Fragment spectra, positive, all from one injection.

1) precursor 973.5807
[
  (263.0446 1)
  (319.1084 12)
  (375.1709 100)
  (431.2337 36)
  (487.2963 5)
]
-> Tentative composition C58H87O8P2+. It comes off at 926 s.
Peaks:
- 319.1084 = C17H20O4P+
- 375.1709 = C21H28O4P+
- 431.2337 = C25H36O4P+
Candidates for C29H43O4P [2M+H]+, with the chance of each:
- 0.30 CC(C)(C)c1cc2c(c(C(C)(C)C)c1)OP(=O)(O)Oc1c(cc(C(C)(C)C)cc1C(C)(C)C)C2
- 0.70 something else

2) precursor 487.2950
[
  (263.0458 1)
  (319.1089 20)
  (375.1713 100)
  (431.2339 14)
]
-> Tentatively CC(C)(C)c1cc2c(c(C(C)(C)C)c1)OP(=O)(O)Oc1c(cc(C(C)(C)C)cc1C(C)(C)C)C2 (C29H43O4P, [M+H]+). It comes off at 928 s.
Peaks:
- 319.1089 = C17H20O4P+
- 375.1713 = C21H28O4P+
- 431.2339 = C25H36O4P+ (C4H8 lost)
Candidates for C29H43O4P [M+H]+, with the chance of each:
- 0.54 CC(C)(C)c1cc2c(c(C(C)(C)C)c1)OP(=O)(O)Oc1c(cc(C(C)(C)C)cc1C(C)(C)C)C2
- 0.04 CC(C)(C)c1ccc2c(C(C)(C)C)c1Cc1c(C(C)(C)C)ccc(c1C(C)(C)C)OP(=O)(O)O2
- 0.04 COP1(=O)Oc2c(cc(C(C)(C)C)cc2C(C)(C)C)-c2cc(C(C)(C)C)cc(C(C)(C)C)c2O1
- 0.04 CC(C)(C)c1cc2c(c(C(C)(C)C)c1)Cc1c(cc(C(C)(C)C)cc1C(C)(C)C)OP(=O)(O)O2
- 0.34 something else

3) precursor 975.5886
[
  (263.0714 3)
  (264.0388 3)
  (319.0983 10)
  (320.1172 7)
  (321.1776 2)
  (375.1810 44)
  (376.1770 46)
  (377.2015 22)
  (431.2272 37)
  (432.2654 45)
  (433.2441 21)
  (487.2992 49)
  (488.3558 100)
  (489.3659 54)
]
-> Tentative composition C58H87O8P2+. The selected precursor is its M+2 isotope peak. It comes off at 930 s.

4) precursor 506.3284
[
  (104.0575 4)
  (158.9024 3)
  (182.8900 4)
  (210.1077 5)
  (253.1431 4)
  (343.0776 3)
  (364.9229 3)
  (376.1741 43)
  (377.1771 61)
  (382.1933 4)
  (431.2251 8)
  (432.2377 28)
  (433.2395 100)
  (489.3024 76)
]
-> Losses from the precursor: NH3 to 489.3024. Tentative formulas, best first: C29H48NO4S+ (51% of fragment height). It comes off at 939 s.

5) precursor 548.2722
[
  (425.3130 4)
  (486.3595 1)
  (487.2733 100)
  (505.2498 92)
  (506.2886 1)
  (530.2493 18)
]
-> The ion is C27H44NNaO7P+. This scan alone may not settle the call. Some main peaks are unassigned, so the spectrum may be mixed. It comes off at 947 s.

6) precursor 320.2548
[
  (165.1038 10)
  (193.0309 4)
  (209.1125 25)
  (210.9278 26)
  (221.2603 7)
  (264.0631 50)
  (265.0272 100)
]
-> Tentative composition C18H35NNaO2+. This ion alone may not settle the call. Some main peaks are unassigned, so the spectrum may be mixed. It comes off at 948 s.

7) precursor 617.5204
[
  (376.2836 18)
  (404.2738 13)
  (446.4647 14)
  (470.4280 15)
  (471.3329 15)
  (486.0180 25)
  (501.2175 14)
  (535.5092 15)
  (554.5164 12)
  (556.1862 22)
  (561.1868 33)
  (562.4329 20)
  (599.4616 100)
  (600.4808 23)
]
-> The ion is C36H70N2NaO4+. This ion alone may not settle the call. It comes off at 950 s.

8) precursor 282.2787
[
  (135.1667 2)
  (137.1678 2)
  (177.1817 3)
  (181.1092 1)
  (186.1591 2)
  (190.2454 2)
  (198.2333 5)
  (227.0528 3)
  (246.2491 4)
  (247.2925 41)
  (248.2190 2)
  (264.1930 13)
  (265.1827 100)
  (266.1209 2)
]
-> The ion is C18H36NO+. This scan alone may not settle the call. Some main peaks are unassigned, so the spectrum may be mixed. It comes off at 953 s.

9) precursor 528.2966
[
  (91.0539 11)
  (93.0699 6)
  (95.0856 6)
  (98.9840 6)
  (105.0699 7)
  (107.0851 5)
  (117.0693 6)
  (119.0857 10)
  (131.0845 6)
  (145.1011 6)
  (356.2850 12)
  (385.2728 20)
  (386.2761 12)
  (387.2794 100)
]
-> Tentative composition C27H45NO7P+. The selected precursor is its M+2 isotope peak. It comes off at 959 s.

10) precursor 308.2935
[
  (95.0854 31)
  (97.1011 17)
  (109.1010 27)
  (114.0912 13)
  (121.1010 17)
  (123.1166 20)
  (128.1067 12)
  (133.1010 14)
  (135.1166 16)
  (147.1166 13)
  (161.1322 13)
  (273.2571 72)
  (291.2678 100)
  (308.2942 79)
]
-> Likely the lipid FA 20:2 amide (C20H37NO, [M+H]+). It comes off at 967 s.
Peaks:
- 95.0854 = C7H11+
- 97.1011 = C7H13+
- 109.1010 = C8H13+
- 114.0912 = C6H12NO+
- 121.1010 = C9H13+
- 123.1166 = C9H15+
- 128.1067 = C7H14NO+
- 133.1010 = C10H13+
- 135.1166 = C10H15+
- 147.1166 = C11H15+
- 161.1322 = C12H17+
- 273.2571 = C20H33+ (H2O + NH3 lost)
- 291.2678 = C20H35O+ (NH3 lost)
- 308.2942 = precursor

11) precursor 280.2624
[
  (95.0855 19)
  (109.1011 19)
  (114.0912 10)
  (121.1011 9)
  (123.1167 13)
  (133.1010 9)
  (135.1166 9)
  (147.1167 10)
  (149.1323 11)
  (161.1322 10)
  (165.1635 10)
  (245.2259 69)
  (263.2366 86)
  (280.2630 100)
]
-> A weak lead: FA 18:2 amide, C18H33NO, [M+H]+. It comes off at 972 s.
Peaks:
- 95.0855 = C7H11+
- 109.1011 = C8H13+
- 114.0912 = C6H12NO+
- 121.1011 = C9H13+
- 123.1167 = C9H15+
- 133.1010 = C10H13+
- 135.1166 = C10H15+
- 147.1167 = C11H15+
- 149.1323 = C11H17+
- 165.1635 = C12H21+
- 245.2259 = C18H29+ (H2O + NH3 lost)
- 263.2366 = C18H31O+ (NH3 lost)
- 280.2630 = precursor

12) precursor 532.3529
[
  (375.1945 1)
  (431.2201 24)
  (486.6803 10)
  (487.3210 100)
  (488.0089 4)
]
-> Tentative formulas, best first: C31H51NO4P+ (76% of fragment height). Top candidate: [M+H]+ of C31H50NO4P. It comes off at 980 s.

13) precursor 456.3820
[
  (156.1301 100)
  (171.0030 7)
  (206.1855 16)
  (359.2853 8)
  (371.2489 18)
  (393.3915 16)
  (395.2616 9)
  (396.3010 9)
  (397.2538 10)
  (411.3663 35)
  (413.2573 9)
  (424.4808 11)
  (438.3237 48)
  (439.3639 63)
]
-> Tentative composition C30H50NO2+. This scan alone may not settle the call. Some main peaks are unassigned, so the spectrum may be mixed. It comes off at 981 s.

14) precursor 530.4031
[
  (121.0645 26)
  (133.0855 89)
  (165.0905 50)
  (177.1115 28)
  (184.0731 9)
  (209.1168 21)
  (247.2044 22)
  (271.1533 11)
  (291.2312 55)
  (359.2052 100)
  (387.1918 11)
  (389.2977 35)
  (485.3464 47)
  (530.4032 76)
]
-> Likely formula C29H52O7 ([M+NH4]+, ion C29H56NO7+). It comes off at 987 s.
Peaks:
- 121.0645 = C8H9O+
- 165.0905 = C10H13O2+
- 209.1168 = C12H17O3+
- 247.2044 = C17H27O+
- 271.1533 = C14H23O5+
- 291.2312 = C19H31O2+
- 359.2052 = C18H31O7+
- 485.3464 = C27H49O7+ (C2H7N lost)
- 530.4032 = precursor
Candidates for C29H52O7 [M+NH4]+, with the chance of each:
- 0.10 CCCCCCCCCc1ccc(OCCOCCOCCOCCOCCOCCOCC)cc1
- 0.03 CCCCCCCCC(C)(C)c1ccc(OCCOCCOCCOCCOCCOCCO)cc1 (in silico)
- 0.87 something else

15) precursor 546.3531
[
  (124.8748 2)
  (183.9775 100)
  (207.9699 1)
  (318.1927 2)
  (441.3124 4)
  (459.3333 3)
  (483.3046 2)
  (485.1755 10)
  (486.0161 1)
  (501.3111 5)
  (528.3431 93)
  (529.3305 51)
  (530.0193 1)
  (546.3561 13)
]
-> The ion is C28H53NO7P+. This scan alone may not settle the call. It comes off at 1003 s.

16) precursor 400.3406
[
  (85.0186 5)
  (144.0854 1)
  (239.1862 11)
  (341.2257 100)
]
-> Tentative composition C23H46NO4+. Some main peaks are unassigned, so the spectrum may be mixed. It comes off at 1018 s.

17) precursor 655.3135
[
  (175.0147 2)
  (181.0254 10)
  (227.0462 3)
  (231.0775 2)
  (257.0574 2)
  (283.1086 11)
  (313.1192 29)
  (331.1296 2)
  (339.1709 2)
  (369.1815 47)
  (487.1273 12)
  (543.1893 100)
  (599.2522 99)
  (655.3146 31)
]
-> Losses from the precursor: C4H8 to 599.2522. Tentative formulas, best first: C40H44N2NaO5+ (100% of fragment height). It comes off at 1018 s.

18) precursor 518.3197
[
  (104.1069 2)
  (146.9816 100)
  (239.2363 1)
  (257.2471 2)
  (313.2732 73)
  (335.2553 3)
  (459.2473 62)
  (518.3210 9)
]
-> A weak lead: LPC 16:0, C24H50NO7P, [M+Na]+. It comes off at 1020 s.
Peaks:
- 146.9816 = C2H5NaO4P+
- 313.2732 = C19H37O3+
- 459.2473 = C21H41NaO7P+ (C3H9N lost)
- 518.3210 = precursor

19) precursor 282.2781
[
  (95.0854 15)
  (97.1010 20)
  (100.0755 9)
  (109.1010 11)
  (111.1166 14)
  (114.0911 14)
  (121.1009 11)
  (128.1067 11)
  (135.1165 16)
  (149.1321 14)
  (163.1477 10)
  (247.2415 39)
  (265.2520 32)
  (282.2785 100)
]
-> A weak lead: FA 18:1 amide, C18H35NO, [M+H]+. It comes off at 1021 s.
Peaks:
- 95.0854 = C7H11+
- 97.1010 = C7H13+
- 100.0755 = C5H10NO+
- 109.1010 = C8H13+
- 111.1166 = C8H15+
- 114.0911 = C6H12NO+
- 121.1009 = C9H13+
- 128.1067 = C7H14NO+
- 135.1165 = C10H15+
- 149.1321 = C11H17+
- 247.2415 = C18H31+ (H2O + NH3 lost)
- 265.2520 = C18H33O+ (NH3 lost)
- 282.2785 = precursor

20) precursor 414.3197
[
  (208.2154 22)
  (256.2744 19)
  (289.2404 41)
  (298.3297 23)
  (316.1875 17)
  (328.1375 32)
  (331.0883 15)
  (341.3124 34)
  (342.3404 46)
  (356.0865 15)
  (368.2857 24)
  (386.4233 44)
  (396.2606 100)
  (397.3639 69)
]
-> The ion is C23H44NO5+. This scan alone may not settle the call. It comes off at 1028 s.

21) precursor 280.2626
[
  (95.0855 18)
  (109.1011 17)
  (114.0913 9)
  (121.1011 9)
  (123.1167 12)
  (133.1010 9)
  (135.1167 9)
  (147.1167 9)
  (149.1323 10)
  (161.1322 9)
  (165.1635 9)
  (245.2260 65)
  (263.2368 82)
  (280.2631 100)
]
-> A weak lead: FA 18:2 amide, C18H33NO, [M+H]+. It comes off at 1034 s.
Peaks:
- 95.0855 = C7H11+
- 109.1011 = C8H13+
- 114.0913 = C6H12NO+
- 121.1011 = C9H13+
- 123.1167 = C9H15+
- 133.1010 = C10H13+
- 135.1167 = C10H15+
- 147.1167 = C11H15+
- 149.1323 = C11H17+
- 165.1635 = C12H21+
- 245.2260 = C18H29+ (H2O + NH3 lost)
- 263.2368 = C18H31O+ (NH3 lost)
- 280.2631 = precursor

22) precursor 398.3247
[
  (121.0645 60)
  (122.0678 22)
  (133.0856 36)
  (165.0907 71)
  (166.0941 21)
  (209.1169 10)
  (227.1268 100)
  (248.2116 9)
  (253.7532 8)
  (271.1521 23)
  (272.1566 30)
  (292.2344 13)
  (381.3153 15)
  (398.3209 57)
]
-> Tentative composition C23H44NO4+. It comes off at 1036 s.
Peaks:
- 121.0645 = C8H9O+
- 165.0907 = C10H13O2+
- 209.1169 = C12H17O3+
- 227.1268 = C12H19O4+
- 398.3209 = precursor

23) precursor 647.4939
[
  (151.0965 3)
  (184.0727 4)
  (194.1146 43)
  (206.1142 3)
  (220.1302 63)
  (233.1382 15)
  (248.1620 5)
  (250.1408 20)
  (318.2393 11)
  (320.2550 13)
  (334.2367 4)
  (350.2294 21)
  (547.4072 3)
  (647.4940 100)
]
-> Likely formula C36H68N2O6 ([M+Na]+, ion C36H68N2NaO6+). It comes off at 1045 s.
Peaks:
- 151.0965 = C6H15O4+
- 194.1146 = C9H17NNaO2+
- 206.1142 = C10H17NNaO2+
- 220.1302 = C11H19NNaO2+
- 233.1382 = C11H21O5+
- 248.1620 = C13H23NNaO2+
- 250.1408 = C12H21NNaO3+
- 318.2393 = C18H33NNaO2+
- 320.2550 = C18H35NNaO2+
- 334.2367 = C20H32NO3+
- 350.2294 = C18H33NNaO4+
- 547.4072 = C30H56N2NaO5+
- 647.4940 = precursor

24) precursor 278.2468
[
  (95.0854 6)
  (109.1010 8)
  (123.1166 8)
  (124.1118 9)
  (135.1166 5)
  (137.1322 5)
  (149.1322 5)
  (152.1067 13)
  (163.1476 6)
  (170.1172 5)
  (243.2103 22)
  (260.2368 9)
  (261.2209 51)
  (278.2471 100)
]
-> A weak lead: FA 18:3 amide, C18H31NO, [M+H]+. It comes off at 1053 s.
Peaks:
- 95.0854 = C7H11+
- 109.1010 = C8H13+
- 123.1166 = C9H15+
- 124.1118 = C8H14N+
- 135.1166 = C10H15+
- 137.1322 = C10H17+
- 149.1322 = C11H17+
- 152.1067 = C9H14NO+
- 163.1476 = C12H19+
- 243.2103 = C18H27+ (H2O + NH3 lost)
- 260.2368 = C18H30N+ (H2O lost)
- 261.2209 = C18H29O+ (NH3 lost)
- 278.2471 = precursor

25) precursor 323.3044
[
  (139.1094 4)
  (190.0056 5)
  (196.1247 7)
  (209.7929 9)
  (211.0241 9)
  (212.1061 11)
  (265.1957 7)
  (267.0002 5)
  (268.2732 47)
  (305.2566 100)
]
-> The ion is C20H39N2O+. This scan alone may not settle the call. Some main peaks are unassigned, so the spectrum may be mixed. It comes off at 1062 s.

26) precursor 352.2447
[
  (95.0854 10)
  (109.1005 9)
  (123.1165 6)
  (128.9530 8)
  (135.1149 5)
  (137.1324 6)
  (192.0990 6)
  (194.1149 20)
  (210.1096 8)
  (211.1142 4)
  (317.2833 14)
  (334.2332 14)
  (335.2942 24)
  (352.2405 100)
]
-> Small ions: 137.1324 C10H17+, 123.1165 C9H15+, 109.1005 C8H13+, 95.0854 C7H11+. It comes off at 1063 s.

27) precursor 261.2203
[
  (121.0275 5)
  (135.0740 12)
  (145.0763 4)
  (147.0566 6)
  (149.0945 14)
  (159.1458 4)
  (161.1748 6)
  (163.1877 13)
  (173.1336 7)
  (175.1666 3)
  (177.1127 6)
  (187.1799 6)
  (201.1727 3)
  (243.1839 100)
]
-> The ion is C18H29O+. This scan alone may not settle the call. Some main peaks are unassigned, so the spectrum may be mixed. It comes off at 1066 s.

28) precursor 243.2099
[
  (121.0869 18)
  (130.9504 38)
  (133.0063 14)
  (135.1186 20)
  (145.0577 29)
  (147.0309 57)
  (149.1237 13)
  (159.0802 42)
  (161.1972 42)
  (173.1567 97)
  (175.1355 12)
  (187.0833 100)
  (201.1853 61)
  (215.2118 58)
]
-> Tentative composition C18H27+. This ion alone may not settle the call. Some main peaks are unassigned, so the spectrum may be mixed. It comes off at 1068 s.

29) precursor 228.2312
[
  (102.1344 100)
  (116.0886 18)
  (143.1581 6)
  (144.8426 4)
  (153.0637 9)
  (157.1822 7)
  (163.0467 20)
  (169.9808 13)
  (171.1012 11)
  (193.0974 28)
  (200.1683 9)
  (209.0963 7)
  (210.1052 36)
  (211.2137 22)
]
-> Tentative composition C14H30NO+. This scan alone may not settle the call. It comes off at 1073 s.

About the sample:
Sample origin: Mus musculus
Instrument: LTQ Orbitrap Velos
This injection: material: brain cortex; time: 6 days; method: LC-MS/MS lipidomics, positive mode, C18 150 mm; treatment: wild-type West Nile virus; strain: C57BL/6J; extract: MPLEx chloroform/methanol, lipid phase
Dataset: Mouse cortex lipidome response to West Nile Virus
